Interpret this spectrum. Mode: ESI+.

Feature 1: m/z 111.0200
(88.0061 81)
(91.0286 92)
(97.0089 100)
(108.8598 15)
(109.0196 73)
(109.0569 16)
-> Tentative composition C2H8O3P+. A better scan would help confirm this. Elutes at 9.5 min.

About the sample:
Species named by the depositors: Homo sapiens
Acquired on: maXis
Preparation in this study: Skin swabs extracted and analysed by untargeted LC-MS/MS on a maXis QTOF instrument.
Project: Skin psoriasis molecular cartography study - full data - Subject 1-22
